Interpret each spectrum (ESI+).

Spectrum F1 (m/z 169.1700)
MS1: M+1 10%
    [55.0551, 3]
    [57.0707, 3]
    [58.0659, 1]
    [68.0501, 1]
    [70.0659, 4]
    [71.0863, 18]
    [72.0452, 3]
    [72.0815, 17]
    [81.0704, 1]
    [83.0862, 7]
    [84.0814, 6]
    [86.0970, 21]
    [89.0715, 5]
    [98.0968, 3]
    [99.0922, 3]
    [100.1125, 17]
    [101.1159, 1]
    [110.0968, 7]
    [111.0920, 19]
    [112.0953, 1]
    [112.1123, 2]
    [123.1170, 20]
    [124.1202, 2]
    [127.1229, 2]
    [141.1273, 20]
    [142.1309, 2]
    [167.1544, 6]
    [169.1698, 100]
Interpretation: Tentative composition C10H21N2+. (p = 0.56). Retention time: 436 s. Energy setting: 30.
Assigned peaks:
- 55.0551 = C4H7+
- 57.0707 = C4H9+
- 58.0659 = C3H8N+
- 68.0501 = C4H6N+
- 70.0659 = C4H8N+
- 71.0863 = C5H11+
- 72.0815 = C4H10N+
- 81.0704 = C6H9+
- 83.0862 = C6H11+
- 84.0814 = C5H10N+
- 86.0970 = C5H12N+
- 98.0968 = C6H12N+
- 99.0922 = C5H11N2+
- 100.1125 = C6H14N+
- 110.0968 = C7H12N+
- 111.0920 = C6H11N2+
- 112.1123 = C7H14N+
- 123.1170 = C9H15+
- 127.1229 = C7H15N2+
- 169.1698 = C10H21N2+ (precursor)

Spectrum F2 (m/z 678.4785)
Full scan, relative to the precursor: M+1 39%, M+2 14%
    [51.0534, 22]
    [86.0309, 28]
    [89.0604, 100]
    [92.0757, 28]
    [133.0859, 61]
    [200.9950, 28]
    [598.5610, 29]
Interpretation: C35H68NO11+; most likely C35H64O11 as [M+NH4]+. No structure assigned. (p = 0.82). Retention time: 436 s. Energy setting: 30.
Candidates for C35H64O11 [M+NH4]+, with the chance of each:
- CCCCCCCCCc1ccc(OCCOCCOCCOCCOCCOCCOCCOCCOCCOCCO)cc1: 0.46
- CCCCCCCCCc1ccccc1OCCOCCOCCOCCOCCOCCOCCOCCOCCOCCO: 0.06
- none of these: 0.48
Assigned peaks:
- 89.0604 = C4H9O2+
- 133.0859 = C6H13O3+

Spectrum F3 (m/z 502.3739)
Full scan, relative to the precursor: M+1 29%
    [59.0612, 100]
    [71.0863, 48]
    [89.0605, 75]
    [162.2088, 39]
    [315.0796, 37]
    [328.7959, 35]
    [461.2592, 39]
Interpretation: The ion is C27H52NO7+. This scan alone may not settle the call. Much of the strong signal is not assigned to this ion. Retention time: 436 s. Energy setting: 30.

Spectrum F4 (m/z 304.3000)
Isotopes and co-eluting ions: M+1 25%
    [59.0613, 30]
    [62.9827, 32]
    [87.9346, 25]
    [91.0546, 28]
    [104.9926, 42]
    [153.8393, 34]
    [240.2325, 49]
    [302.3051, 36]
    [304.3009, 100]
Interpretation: The ion is C21H38N+. This scan alone may not settle the call. Much of the strong signal is not assigned to this ion. Retention time: 436 s. Energy setting: 30.

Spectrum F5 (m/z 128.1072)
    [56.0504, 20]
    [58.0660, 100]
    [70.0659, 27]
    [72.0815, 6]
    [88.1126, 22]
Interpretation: C7H14NO+; most likely C7H13NO as [M+H]+. No structure assigned. (p = 0.86) The spectrum may be mixed. Retention time: 436 s. Energy setting: 30.
Assigned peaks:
- 56.0504 = C3H6N+
- 58.0660 = C3H8N+
- 70.0659 = C4H8N+
- 72.0815 = C4H10N+

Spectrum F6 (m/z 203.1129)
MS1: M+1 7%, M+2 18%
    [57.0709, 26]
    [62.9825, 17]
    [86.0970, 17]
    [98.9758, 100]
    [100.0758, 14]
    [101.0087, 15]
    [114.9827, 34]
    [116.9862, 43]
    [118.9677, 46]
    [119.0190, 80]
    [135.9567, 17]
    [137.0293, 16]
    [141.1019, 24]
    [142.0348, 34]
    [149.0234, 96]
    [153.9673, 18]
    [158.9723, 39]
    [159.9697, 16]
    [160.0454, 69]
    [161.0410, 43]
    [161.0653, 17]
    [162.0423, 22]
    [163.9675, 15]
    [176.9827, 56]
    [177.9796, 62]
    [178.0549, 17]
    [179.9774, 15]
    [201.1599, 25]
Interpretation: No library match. No formula scored well. Low-mass fragments fit 100.0758 C5H10NO+. Retention time: 437 s. Energy setting: 30.

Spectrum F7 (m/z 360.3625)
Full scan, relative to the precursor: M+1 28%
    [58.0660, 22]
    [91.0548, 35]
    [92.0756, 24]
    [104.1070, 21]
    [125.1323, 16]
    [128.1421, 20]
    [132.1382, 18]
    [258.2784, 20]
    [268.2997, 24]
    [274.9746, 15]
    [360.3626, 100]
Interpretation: [M]+ of C25H46N; probably Cetalkonium, CCCCCCCCCCCCCCCC[N+](C)(C)Cc1ccccc1 or a near isomer. Retention time: 438 s. Energy setting: 30.

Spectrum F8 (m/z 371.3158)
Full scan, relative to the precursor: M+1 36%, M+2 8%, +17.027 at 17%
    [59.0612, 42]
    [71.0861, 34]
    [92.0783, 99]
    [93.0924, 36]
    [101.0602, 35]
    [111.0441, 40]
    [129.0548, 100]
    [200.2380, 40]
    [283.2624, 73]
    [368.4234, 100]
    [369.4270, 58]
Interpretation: The ion is C22H43O4+. Much of the strong signal is not assigned to this ion. Retention time: 438 s. Energy setting: 30.

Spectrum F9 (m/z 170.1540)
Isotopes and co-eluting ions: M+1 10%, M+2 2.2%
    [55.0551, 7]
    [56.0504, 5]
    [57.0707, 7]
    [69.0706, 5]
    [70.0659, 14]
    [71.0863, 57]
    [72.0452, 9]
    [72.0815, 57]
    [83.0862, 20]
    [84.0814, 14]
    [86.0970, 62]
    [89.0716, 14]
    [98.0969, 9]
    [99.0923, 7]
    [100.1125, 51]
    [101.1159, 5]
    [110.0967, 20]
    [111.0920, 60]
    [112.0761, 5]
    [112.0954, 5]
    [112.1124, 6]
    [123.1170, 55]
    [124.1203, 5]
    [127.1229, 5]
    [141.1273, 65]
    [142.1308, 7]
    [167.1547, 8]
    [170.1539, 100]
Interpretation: C10H20NO+; most likely C10H19NO as [M+H]+. No structure assigned. (p = 0.84). Retention time: 438 s. Energy setting: 30.
Assigned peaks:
- 55.0551 = C4H7+
- 56.0504 = C3H6N+
- 57.0707 = C4H9+
- 69.0706 = C5H9+
- 70.0659 = C4H8N+
- 71.0863 = C5H11+
- 72.0452 = C3H6NO+
- 72.0815 = C4H10N+
- 83.0862 = C6H11+
- 84.0814 = C5H10N+
- 86.0970 = C5H12N+
- 98.0969 = C6H12N+
- 100.1125 = C6H14N+
- 110.0967 = C7H12N+
- 112.0761 = C6H10NO+
- 112.1124 = C7H14N+
- 123.1170 = C9H15+
- 141.1273 = C9H17O+
- 170.1539 = C10H20NO+ (precursor)

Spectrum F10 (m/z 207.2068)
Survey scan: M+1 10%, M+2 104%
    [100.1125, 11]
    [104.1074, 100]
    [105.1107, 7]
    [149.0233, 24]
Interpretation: Possibly a dimer of the ion at 104.1074. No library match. No formula scored well. Low-mass fragments fit 104.1074 C5H14NO+. Commonly read as 104.1074 (choline), though other structures fit. Retention time: 438 s. Energy setting: 30.

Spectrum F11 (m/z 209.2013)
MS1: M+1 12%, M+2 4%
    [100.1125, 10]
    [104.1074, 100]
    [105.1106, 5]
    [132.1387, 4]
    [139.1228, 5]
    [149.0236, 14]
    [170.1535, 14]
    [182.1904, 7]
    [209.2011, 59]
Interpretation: Tentative composition C13H25N2+. The call may need more than this one scan. Much of the strong signal is not assigned to this ion. Retention time: 439 s. Energy setting: 30.

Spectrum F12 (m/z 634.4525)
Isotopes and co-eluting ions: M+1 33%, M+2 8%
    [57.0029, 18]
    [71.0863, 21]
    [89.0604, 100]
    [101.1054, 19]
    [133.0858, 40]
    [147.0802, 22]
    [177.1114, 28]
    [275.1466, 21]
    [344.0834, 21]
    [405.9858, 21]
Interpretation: Tentatively Nonoxynol-9, CCCCCCCCCc1ccc(OCCOCCOCCOCCOCCOCCOCCOCCOCCO)cc1 (C33H60O10, [M+NH4]+). Likely class: Phenol ethers. (p = 0.66). Retention time: 439 s. Energy setting: 30.
Candidates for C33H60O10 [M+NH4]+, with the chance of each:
- Nonoxynol-9, CCCCCCCCCc1ccc(OCCOCCOCCOCCOCCOCCOCCOCCOCCO)cc1: 0.66
- none of these: 0.34
Assigned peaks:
- 71.0863 = C5H11+
- 89.0604 = C4H9O2+
- 133.0858 = C6H13O3+
- 147.0802 = C10H11O+

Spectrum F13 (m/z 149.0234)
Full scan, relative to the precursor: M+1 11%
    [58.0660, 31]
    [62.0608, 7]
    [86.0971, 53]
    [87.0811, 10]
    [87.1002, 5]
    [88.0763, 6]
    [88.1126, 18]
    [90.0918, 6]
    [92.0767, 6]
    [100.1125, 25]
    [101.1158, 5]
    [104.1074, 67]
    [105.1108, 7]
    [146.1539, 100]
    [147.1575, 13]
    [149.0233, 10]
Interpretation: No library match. No formula scored well. Retention time: 440 s. Energy setting: 30.

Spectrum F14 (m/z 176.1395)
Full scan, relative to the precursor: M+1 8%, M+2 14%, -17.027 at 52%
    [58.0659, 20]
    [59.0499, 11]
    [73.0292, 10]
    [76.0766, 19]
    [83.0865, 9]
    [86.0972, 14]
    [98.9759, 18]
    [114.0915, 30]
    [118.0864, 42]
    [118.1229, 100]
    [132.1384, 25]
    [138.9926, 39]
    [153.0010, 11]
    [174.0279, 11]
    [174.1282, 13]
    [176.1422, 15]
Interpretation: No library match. No formula scored well. Low-mass fragments fit 132.1384 C7H18NO+, 118.1229 C6H16NO+, 118.0864 C5H12NO2+, 114.0915 C6H12NO+, 86.0972 C5H12N+, 73.0292 C3H5O2+. Retention time: 440 s. Energy setting: 30.

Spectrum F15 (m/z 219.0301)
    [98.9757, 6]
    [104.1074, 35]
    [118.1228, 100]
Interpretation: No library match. No formula scored well. The spectrum may be mixed. Retention time: 440 s. Energy setting: 30.

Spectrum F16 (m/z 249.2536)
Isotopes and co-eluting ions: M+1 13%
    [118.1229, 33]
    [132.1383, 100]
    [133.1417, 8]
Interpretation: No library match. No formula scored well. Low-mass fragments fit 132.1383 C7H18NO+, 118.1229 C6H16NO+. Retention time: 441 s. Energy setting: 30.

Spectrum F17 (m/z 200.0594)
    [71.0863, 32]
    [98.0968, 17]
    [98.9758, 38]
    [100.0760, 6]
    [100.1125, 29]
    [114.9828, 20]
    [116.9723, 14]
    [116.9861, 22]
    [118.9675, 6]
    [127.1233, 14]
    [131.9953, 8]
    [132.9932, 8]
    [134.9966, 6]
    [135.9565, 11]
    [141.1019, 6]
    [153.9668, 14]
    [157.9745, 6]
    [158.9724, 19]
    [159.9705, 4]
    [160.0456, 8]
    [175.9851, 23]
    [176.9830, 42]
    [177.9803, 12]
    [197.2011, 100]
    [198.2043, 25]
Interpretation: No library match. No formula scored well. Low-mass fragments fit 71.0863 C5H11+. The spectrum may be mixed. Retention time: 442 s. Energy setting: 30.

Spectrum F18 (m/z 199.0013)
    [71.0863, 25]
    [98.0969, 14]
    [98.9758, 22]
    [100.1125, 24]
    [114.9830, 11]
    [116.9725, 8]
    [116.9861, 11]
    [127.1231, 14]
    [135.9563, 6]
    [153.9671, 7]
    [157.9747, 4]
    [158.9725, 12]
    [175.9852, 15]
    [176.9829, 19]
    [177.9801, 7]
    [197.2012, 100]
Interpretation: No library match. No formula scored well. The spectrum may be mixed. Retention time: 442 s. Energy setting: 30.

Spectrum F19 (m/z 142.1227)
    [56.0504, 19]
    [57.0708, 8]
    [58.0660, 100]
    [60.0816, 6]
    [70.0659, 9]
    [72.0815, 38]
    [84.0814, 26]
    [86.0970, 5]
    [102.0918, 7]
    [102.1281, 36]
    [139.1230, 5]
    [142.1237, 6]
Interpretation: C8H16NO+; most likely C8H15NO as [M+H]+. No structure assigned. (p = 0.80) The spectrum may be mixed. Retention time: 442 s. Energy setting: 30.
Assigned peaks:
- 56.0504 = C3H6N+
- 57.0708 = C4H9+
- 58.0660 = C3H8N+
- 60.0816 = C3H10N+
- 70.0659 = C4H8N+
- 72.0815 = C4H10N+
- 84.0814 = C5H10N+
- 86.0970 = C5H12N+
- 102.0918 = C5H12NO+
- 142.1237 = C8H16NO+ (precursor)

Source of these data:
Source: Homo sapiens
MS platform: Thermo Q Exactive Orbitrap
Strain: THP1
Material: cultured cells
Genotype: IFITM3 overexpression
Sample metadata: chromatography: Reversed phase; ACQUITY UPLC HSS T3 (150 x 2.1mm,1.8um); group: THP1 Oe-IFITM3
Study: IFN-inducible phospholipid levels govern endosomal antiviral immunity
